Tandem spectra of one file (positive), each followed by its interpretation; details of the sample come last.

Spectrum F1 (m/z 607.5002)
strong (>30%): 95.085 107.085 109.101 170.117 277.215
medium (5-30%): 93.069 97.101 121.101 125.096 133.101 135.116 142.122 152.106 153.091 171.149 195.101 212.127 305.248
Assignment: Likely formula C36H66N2O5 ([M+H]+, ion C36H67N2O5+). Another ion of the same compound would help confirm this. (p = 0.72). Retention 1402 s.
Peaks: m/z 93.069 C7H9+; m/z 95.085 C7H11+; m/z 97.101 C7H13+; m/z 107.085 C8H11+; m/z 109.101 C8H13+; m/z 121.101 C9H13+; m/z 125.096 C8H13O+; m/z 133.101 C10H13+; m/z 135.116 C10H15+; m/z 142.122 C8H16NO+; m/z 152.106 C9H14NO+; m/z 153.091 C9H13O2+; m/z 170.117 C9H16NO2+; m/z 171.149 C9H19N2O+; m/z 195.101 C11H15O3+; m/z 212.127 C11H18NO3+; m/z 277.215 C18H29O2+; m/z 305.248 C20H33O2+

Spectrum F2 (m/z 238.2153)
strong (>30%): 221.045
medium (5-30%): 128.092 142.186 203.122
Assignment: Composition C15H28NO+; not identified further. A better scan would help confirm this. Much of the strong signal is not assigned to this ion. Retention 1262 s.

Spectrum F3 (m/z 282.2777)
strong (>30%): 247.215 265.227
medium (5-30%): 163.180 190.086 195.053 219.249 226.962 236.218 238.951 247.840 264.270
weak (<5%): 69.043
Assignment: Best ion formula, uncertain: C18H36NO+. Much of the strong signal is not assigned to this ion. Retention 1221 s.

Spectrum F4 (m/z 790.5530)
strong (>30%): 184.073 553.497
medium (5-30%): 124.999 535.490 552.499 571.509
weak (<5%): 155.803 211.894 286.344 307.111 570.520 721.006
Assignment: Likely the lipid PC 34:2;O2 (C42H80NO10P, [M+H]+). (p = 0.71). Retention 1408 s.
Peaks: m/z 124.999 C2H6O4P+; m/z 184.073 C5H15NO4P+; m/z 552.499 C34H66NO4+

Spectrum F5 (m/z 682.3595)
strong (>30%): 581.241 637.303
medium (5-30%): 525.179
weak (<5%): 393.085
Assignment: Mass differences fit C2H7N to 637.303. Ranked ion formulas (unconfirmed): C31H56NO15+ (score 0.40, explains 95%). Retention 1352 s.

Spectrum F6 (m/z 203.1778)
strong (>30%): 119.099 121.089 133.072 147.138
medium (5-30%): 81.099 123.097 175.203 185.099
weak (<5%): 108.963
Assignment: Composition C15H23+; not identified further. A better scan would help confirm this. Much of the strong signal is not assigned to this ion. Retention 1259 s.

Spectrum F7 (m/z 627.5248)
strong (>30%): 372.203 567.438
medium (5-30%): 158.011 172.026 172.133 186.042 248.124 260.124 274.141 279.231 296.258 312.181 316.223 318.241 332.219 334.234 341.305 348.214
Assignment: By mass alone: 172.133 C9H18NO2+. Retention 1406 s.

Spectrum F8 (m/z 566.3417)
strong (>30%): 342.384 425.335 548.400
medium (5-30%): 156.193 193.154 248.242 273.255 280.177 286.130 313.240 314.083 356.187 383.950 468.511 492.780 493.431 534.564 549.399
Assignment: Composition C27H53NO9P+; not identified further. A better scan would help confirm this. Retention 1396 s.

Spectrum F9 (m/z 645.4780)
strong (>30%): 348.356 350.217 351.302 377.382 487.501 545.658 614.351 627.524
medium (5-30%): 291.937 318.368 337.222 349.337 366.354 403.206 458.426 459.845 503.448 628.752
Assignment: Best ion formula, uncertain: C36H66N2NaO6+. A better scan would help confirm this. Retention 1245 s.

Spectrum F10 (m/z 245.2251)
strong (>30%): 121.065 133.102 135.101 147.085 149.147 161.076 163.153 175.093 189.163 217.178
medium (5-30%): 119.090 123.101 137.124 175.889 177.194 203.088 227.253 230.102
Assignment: Best ion formula, uncertain: C18H29+. Much of the strong signal is not assigned to this ion. Retention 1376 s.

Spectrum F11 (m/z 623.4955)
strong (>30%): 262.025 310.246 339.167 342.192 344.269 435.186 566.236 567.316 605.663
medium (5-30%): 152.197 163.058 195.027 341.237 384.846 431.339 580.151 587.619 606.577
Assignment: Best ion formula, uncertain: C36H67N2O6+. Another ion of the same compound would help confirm this. Retention 1234 s.

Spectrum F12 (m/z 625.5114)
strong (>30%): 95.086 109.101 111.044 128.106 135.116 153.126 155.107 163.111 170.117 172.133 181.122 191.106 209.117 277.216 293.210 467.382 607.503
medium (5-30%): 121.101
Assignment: Mass differences fit H2O to 607.503. Ranked ion formulas (unconfirmed): C36H69N2O6+ (score 0.68, explains 96%). Top candidate: [M+H]+ of C36H68N2O6. Assuming C36H69N2O6+: assigned ions: 607.503 C36H67N2O5+, 467.382 C27H51N2O4+, 293.210 C18H29O3+, 277.216 C18H29O2+, 209.117 C12H17O3+, 191.106 C12H15O2+, 181.122 C11H17O2+, 172.133 C9H18NO2+, 170.117 C9H16NO2+, 163.111 C11H15O+, 155.107 C9H15O2+, 153.126 C10H17O+, 135.116 C10H15+, 128.106 C7H14NO+, 121.101 C9H13+, 111.044 C6H7O2+, 109.101 C8H13+, 95.086 C7H11+. Retention 1284 s.

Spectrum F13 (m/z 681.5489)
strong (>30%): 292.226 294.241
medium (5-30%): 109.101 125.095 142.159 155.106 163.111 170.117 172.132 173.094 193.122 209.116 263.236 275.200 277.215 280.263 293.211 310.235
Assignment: By mass alone: 142.159 C9H20N+, 109.101 C8H13+. Retention 1225 s.

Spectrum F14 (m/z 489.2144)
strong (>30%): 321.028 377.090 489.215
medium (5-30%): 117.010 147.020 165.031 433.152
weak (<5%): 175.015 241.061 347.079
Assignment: Mass differences fit C4H8 to 433.152. Ranked ion formulas (unconfirmed): C23H39O7P2+ (score 0.28, explains 89%); C28H35NaO4P+ (score 0.10, explains 89%). Retention 1212 s.

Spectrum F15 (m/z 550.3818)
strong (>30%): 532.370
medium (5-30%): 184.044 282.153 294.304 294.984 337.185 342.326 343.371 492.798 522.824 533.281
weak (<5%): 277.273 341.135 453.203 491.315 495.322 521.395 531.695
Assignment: Composition C28H57NO7P+; not identified further. A better scan would help confirm this. Retention 1399 s.

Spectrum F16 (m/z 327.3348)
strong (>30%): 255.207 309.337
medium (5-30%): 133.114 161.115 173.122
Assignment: Best ion formula, uncertain: C20H43N2O+. A better scan would help confirm this. Retention 1408 s.

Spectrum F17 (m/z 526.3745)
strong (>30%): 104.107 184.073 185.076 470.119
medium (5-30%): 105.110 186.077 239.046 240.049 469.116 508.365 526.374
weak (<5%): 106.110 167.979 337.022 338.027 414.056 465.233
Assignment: Best ion formula, uncertain: C26H55NO7P+. The selected precursor is its M+2 isotope peak. (p = 0.86). Retention 1373 s.

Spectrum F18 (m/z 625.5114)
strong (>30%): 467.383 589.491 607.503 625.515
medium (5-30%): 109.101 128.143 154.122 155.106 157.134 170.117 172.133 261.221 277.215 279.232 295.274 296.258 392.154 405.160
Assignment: Likely formula C36H68N2O6 ([M+H]+, ion C36H69N2O6+). (p = 0.83). Retention 1217 s.
Peaks: m/z 109.101 C8H13+; m/z 128.143 C8H18N+; m/z 154.122 C9H16NO+; m/z 155.106 C9H15O2+; m/z 157.134 C8H17N2O+; m/z 170.117 C9H16NO2+; m/z 172.133 C9H18NO2+; m/z 261.221 C18H29O+; m/z 277.215 C18H29O2+; m/z 279.232 C18H31O2+; m/z 295.274 C18H35N2O+; m/z 296.258 C18H34NO2+; m/z 467.383 C27H51N2O4+; m/z 589.491 C36H65N2O4+ loss of 2 H2O; m/z 607.503 C36H67N2O5+ loss of H2O; m/z 625.515 precursor

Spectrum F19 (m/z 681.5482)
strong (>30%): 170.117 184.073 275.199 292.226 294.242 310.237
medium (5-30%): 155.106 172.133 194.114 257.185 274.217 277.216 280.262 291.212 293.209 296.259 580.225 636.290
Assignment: By mass alone: 172.133 C9H18NO2+. Retention 1291 s.

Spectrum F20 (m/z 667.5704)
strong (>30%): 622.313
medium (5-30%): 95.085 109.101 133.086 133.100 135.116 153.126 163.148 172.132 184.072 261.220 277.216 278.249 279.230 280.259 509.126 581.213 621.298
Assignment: By mass alone: 163.148 C12H19+, 135.116 C10H15+, 133.100 C10H13+, 133.086 C6H13O3+, 109.101 C8H13+, 95.085 C7H11+. Retention 1362 s.

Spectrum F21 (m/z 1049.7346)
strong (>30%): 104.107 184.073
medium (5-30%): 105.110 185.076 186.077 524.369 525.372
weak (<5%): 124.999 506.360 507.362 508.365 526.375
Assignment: Composition C52H109N2O14P2+; not identified further. The selected precursor is its M+2 isotope peak. (p = 0.92). Retention 1390 s.

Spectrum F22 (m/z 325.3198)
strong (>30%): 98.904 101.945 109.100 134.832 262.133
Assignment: Best ion formula, uncertain: C20H41N2O+. A better scan would help confirm this. Retention 1368 s.

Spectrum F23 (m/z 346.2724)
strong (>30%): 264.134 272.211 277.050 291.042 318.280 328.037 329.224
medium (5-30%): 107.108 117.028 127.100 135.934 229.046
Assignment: Best ion formula, uncertain: C22H36NO2+. Retention 1228 s.

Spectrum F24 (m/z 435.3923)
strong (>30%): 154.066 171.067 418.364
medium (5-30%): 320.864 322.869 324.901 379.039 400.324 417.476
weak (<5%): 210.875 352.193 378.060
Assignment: Composition C27H51N2O2+; not identified further. A better scan would help confirm this. Retention 1230 s.

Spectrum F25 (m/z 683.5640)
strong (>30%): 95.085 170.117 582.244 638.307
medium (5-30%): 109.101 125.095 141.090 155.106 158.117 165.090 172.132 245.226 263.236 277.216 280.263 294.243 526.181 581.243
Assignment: Reads as siloxane background ion. A better scan would help confirm this. (p = 0.93). Retention 1420 s.

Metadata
Organism or sample type: Mus musculus
MS platform: LTQ Orbitrap Velos
Study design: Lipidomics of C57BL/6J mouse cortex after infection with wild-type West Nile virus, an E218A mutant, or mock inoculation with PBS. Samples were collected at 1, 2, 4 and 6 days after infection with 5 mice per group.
Time: 6 days
Material: brain cortex
Method: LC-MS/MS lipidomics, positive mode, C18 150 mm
Extract: MPLEx chloroform/methanol, lipid phase
Strain: C57BL/6J
Treatment: mock (PBS)
Data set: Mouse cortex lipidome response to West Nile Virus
